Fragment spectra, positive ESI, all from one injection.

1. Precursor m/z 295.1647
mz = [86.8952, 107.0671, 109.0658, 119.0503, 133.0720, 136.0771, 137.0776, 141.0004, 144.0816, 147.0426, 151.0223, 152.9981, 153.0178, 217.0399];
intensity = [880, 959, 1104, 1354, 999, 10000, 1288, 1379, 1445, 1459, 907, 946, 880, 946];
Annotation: Tentative composition C15H23N2O4+. Confidence 0.89. Eluted at 133 s.
Assigned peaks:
- 109.0658 = C7H9O+
- 119.0503 = C8H7O+
- 136.0771 = C8H10NO+
- 144.0816 = C10H10N+
- 147.0426 = C9H7O2+
- 153.0178 = C7H5O4+

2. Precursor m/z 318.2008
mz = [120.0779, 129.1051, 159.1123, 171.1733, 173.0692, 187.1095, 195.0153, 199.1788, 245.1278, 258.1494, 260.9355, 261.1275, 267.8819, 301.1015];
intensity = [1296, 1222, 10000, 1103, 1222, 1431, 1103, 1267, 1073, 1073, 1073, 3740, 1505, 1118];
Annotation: Tentative composition C14H28N3O5+. A better scan would help confirm this. Confidence 0.86. Eluted at 143 s.
Assigned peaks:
- 120.0779 = C3H10N3O2+
- 159.1123 = C7H15N2O2+
- 171.1733 = C11H23O+
- 173.0692 = C10H9N2O+
- 187.1095 = C8H15N2O3+
- 199.1788 = C11H23N2O+
Chance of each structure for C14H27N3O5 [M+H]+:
- 12% Ser-Val-Leu, CC(C)CC(NC(=O)C(NC(=O)C(N)CO)C(C)C)C(=O)O
- 10% Ser-Val-Ile, CCC(C)C(NC(=O)C(NC(=O)C(N)CO)C(C)C)C(=O)O
- 3% CC(C)CC(NC(=O)C(NC(=O)C(O)CN)C(C)C)C(=O)O
- 75% not listed

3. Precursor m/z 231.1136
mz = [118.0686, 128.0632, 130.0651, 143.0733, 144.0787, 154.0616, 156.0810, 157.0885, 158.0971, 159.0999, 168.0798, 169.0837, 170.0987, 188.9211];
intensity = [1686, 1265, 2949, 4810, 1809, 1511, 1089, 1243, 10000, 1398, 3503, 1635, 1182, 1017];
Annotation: Likely Tetrahydroharman-3-carboxylic acid, CC1NC(C(=O)O)Cc2c1[nH]c1ccccc21 (C13H14N2O2, [M+H]+). Confidence 0.81. Eluted at 165 s.
Assigned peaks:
- 130.0651 = C9H8N+ indolylmethyl (quinolinium)
- 156.0810 = C11H10N+ (C2H5NO2 lost)
- 158.0971 = C11H12N+ (C2H3NO2 lost)
- 168.0798 = C12H10N+ (CH5NO2 lost)
Chance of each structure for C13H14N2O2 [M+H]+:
- 81% Tetrahydroharman-3-carboxylic acid, CC1NC(C(=O)O)Cc2c1[nH]c1ccccc21
- 19% not listed

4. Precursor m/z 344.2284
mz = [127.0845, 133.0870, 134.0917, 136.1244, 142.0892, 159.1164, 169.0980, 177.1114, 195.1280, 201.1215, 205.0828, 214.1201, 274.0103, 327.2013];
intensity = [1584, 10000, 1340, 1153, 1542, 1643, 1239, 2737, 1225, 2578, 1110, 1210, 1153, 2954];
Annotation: Tentative composition C14H34NO8+. A better scan would help confirm this. Eluted at 166 s.

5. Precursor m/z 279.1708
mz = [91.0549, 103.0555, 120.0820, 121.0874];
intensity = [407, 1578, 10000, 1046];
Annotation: Tentatively 2-[[(2S)-2-amino-3-phenylpropanoyl]amino]hexanoic acid, CCCCC(NC(=O)C(N)Cc1ccccc1)C(=O)O or a related isomer (C15H22N2O3, [M+H]+). Confidence 0.52. Eluted at 182 s.
Assigned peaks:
- 91.0549 = C7H7+
- 103.0555 = C8H7+
- 120.0820 = C8H10N+

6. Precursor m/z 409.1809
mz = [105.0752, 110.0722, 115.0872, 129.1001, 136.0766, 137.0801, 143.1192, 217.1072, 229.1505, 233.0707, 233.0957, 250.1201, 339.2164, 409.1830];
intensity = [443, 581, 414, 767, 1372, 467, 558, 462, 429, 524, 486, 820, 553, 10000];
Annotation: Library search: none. No formula scored well. Small ions: 115.0872 C5H11N2O+. Eluted at 189 s.

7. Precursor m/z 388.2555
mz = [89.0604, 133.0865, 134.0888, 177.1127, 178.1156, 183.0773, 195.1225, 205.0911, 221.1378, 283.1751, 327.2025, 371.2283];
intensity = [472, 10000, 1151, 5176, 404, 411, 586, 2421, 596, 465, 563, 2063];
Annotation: Tentative composition C16H38NO9+. Confidence 0.71. Eluted at 190 s.
Assigned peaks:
- 89.0604 = C4H9O2+
- 133.0865 = C6H13O3+
- 177.1127 = C8H17O4+
- 195.1225 = C8H19O5+
- 283.1751 = C12H27O7+
- 327.2025 = C14H31O8+ (C2H7NO lost)
- 371.2283 = C16H35O9+ (NH3 lost)

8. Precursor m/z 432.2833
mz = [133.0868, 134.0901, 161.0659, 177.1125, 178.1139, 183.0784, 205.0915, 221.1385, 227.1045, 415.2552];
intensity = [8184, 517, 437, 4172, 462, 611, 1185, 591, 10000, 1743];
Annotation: [M+NH4]+ of C18H38O10; best candidate, uncertain: Nonaethylene glycol, OCCOCCOCCOCCOCCOCCOCCOCCOCCO. Confidence 0.68. Eluted at 206 s.
Assigned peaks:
- 133.0868 = C6H13O3+
- 177.1125 = C8H17O4+
- 183.0784 = C13H11O+
- 221.1385 = C10H21O5+
- 227.1045 = C15H15O2+
- 415.2552 = C18H39O10+ (NH3 lost)
Chance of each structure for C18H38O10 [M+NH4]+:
- 68% Nonaethylene glycol, OCCOCCOCCOCCOCCOCCOCCOCCOCCO
- 32% not listed

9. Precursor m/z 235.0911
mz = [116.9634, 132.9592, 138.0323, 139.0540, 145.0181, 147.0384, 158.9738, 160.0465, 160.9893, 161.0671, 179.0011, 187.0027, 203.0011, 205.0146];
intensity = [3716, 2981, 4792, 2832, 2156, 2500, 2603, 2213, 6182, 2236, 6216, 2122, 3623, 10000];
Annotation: Reads as iron adduct ion (FeC11H19N2+). Confidence 0.83. Eluted at 209 s.

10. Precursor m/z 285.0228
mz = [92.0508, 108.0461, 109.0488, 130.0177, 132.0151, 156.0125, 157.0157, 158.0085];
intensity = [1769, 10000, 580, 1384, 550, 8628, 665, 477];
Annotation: Likely Sulfachloropyridazine, Nc1ccc(S(=O)(=O)Nc2ccc(Cl)nn2)cc1 (C10H9ClN4O2S, [M+H]+). Confidence 0.84. Eluted at 215 s.
Assigned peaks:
- 92.0508 = C6H6N+ (*c1ccc(N)cc1)
- 130.0177 = C4H5ClN3+ (*Nc1ccc(Cl)nn1)
- 156.0125 = C6H6NO2S+ (*S(=O)(=O)c1ccc(N)cc1)
Chance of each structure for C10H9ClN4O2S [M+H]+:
- 84% Sulfachloropyridazine, Nc1ccc(S(=O)(=O)Nc2ccc(Cl)nn2)cc1
- 6% Sulfaclozine, Nc1ccc(S(=O)(=O)Nc2cncc(Cl)n2)cc1
- 10% not listed

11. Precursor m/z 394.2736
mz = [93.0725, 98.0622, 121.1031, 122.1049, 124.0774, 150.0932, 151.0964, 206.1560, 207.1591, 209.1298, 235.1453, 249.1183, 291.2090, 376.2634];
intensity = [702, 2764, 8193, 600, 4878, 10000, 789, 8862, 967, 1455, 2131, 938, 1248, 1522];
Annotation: Tentative composition C21H36N3O4+. Confidence 0.80. Eluted at 219 s.
Assigned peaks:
- 121.1031 = C9H13+
- 124.0774 = C7H10NO+
- 150.0932 = C9H12NO+
- 206.1560 = C13H20NO+
- 209.1298 = C11H17N2O2+
- 235.1453 = C13H19N2O2+
- 291.2090 = C17H27N2O2+
- 376.2634 = C21H34N3O3+ (H2O lost)

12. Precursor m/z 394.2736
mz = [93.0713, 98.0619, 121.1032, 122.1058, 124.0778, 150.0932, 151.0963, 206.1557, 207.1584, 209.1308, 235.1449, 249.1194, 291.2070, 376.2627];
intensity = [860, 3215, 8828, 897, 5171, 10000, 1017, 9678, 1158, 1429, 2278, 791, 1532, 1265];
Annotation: Tentative composition C21H36N3O4+. A better scan would help confirm this. Confidence 0.77. Eluted at 221 s.
Assigned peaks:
- 93.0713 = C7H9+
- 98.0619 = C5H8NO+
- 150.0932 = C9H12NO+
- 206.1557 = C13H20NO+
- 235.1449 = C13H19N2O2+
- 291.2070 = C17H27N2O2+
- 376.2627 = C21H34N3O3+ (H2O lost)

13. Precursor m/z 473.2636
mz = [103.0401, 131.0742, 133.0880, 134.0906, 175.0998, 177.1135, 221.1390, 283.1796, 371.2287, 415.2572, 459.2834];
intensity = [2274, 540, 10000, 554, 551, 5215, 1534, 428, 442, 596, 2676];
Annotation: Tentative composition C20H41O12+. A better scan would help confirm this. Some main peaks are unassigned, so the spectrum may be mixed. Eluted at 221 s.

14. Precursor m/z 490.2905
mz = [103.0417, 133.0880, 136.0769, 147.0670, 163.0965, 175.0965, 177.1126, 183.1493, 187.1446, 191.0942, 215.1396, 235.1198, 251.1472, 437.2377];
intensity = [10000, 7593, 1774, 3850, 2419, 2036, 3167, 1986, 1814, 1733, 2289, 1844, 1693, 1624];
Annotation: Tentative composition C20H44NO12+. This ion alone may not settle the call. Confidence 0.54. Eluted at 223 s.
Assigned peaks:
- 147.0670 = C6H11O4+
- 163.0965 = C7H15O4+
- 175.0965 = C8H15O4+
- 177.1126 = C8H17O4+
- 251.1472 = C11H23O6+
- 437.2377 = C20H37O10+ (2 H2O + NH3 lost)

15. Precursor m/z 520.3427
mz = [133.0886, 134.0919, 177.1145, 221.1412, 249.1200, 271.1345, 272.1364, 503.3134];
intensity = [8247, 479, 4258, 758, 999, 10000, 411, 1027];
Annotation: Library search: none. Tentative formulas, best first: C26H50NO9+, score 0.09. Precursor loses NH3 to 503.3134. Eluted at 227 s.

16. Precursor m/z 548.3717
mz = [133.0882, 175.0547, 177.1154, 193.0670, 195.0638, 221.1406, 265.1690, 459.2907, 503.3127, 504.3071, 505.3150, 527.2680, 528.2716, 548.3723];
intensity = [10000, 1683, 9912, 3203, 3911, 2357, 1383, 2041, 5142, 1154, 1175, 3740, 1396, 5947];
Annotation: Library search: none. Tentative formulas, best first: C35H50NO4+, score 0.28; C28H55NO7P+, score 0.23. Precursor loses C2H7N to 503.3127. Eluted at 229 s.

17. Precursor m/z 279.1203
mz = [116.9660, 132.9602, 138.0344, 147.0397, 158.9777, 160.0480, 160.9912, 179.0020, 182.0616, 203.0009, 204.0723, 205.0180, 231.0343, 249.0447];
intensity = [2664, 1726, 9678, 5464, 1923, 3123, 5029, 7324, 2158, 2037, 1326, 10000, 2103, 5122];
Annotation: Tentative composition C15H19O5+. Possibly formed in the source. Some main peaks are unassigned, so the spectrum may be mixed. Eluted at 229 s.

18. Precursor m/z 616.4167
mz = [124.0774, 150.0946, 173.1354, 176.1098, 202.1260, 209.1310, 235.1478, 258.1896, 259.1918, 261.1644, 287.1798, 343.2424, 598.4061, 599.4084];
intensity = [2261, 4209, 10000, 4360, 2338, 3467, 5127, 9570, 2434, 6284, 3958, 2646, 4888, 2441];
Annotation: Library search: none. No formula scored well. Precursor loses H2O to 598.4061. Small ions: 124.0774 C7H10NO+. Eluted at 241 s.

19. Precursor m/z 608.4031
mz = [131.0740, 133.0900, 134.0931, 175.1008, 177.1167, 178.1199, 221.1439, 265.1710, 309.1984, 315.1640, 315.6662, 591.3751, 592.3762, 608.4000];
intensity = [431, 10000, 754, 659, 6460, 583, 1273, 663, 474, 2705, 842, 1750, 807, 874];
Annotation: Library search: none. Tentative formulas, best first: C36H54N3O5+, score 0.12. Precursor loses NH3 to 591.3751. Eluted at 246 s.

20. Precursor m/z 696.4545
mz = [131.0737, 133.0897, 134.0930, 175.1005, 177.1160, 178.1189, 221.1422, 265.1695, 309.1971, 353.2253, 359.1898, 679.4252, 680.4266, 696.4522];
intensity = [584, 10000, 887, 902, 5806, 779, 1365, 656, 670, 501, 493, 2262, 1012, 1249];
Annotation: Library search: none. Tentative formulas, best first: C34H66NO13+, score 0.19; C40H62N3O7+, score 0.09. Precursor loses NH3 to 679.4252. Eluted at 259 s.

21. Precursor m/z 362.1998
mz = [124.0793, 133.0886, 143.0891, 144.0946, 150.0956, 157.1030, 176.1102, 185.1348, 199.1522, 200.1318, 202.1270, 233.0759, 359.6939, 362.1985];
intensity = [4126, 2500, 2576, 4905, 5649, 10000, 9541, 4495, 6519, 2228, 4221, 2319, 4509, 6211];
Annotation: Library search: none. Tentative formulas, best first: C17H32NO5S+, score 0.11. Eluted at 261 s.

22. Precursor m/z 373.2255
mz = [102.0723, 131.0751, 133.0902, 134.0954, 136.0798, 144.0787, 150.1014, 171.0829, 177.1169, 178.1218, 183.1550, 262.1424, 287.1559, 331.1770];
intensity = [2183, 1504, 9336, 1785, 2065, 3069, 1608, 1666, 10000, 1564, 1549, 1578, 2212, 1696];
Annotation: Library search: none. No formula scored well. Precursor loses C3H6 to 331.1770. Eluted at 267 s.

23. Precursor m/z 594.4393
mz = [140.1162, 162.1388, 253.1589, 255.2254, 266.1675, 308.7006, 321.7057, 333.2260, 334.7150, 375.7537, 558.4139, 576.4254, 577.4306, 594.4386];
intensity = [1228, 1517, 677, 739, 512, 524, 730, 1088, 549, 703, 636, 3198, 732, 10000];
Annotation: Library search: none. No formula scored well. Precursor loses H2O to 576.4254, 2 H2O to 558.4139. Eluted at 281 s.

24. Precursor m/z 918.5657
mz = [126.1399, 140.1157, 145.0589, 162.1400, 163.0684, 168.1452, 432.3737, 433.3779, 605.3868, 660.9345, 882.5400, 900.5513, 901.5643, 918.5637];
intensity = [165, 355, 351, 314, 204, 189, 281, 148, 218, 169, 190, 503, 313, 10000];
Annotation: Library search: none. No formula scored well. Precursor loses H2O to 900.5513, 2 H2O to 882.5400. Eluted at 282 s.

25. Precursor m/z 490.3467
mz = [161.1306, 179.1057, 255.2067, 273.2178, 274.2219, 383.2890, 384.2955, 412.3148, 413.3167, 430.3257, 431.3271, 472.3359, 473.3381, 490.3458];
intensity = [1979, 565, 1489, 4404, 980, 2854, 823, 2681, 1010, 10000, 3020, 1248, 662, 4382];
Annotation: Tentative composition C29H48NO5+. A better scan would help confirm this. Some main peaks are unassigned, so the spectrum may be mixed. Eluted at 368 s.

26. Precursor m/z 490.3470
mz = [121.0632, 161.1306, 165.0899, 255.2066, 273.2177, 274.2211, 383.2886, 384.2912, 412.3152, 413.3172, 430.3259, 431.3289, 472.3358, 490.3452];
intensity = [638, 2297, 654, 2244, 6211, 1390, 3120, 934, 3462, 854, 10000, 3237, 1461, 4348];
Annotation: Tentative composition C29H48NO5+. A better scan would help confirm this. Some main peaks are unassigned, so the spectrum may be mixed. Eluted at 371 s.

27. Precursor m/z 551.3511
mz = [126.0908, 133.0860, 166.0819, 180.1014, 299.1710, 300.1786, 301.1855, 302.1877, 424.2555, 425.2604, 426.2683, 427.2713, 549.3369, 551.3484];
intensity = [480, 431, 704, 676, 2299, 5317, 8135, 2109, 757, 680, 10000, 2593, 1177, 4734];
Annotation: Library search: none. Tentative formulas, best first: C30H51N2O5S+, score 0.15. Eluted at 371 s.

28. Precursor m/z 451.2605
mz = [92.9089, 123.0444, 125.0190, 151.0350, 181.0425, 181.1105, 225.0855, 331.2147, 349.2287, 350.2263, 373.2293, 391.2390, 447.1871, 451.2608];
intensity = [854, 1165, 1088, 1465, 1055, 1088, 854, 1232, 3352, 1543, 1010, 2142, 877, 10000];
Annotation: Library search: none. No formula scored well. Precursor loses C2H4O2 to 391.2390. Eluted at 375 s.

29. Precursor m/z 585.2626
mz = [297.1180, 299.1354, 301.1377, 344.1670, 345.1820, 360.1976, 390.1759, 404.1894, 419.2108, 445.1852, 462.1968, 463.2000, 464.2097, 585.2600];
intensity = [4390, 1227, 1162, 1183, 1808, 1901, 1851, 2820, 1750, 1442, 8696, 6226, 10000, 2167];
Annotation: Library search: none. Tentative formulas, best first: C22H41N4O14+, score 0.08. Eluted at 375 s.

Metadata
Source: Homo sapiens
Instrument: maXis
Study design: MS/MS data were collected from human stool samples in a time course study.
Method: maXis instrument, MS/MS
Material: stool
Dataset: Human Stool Study from Human Stool
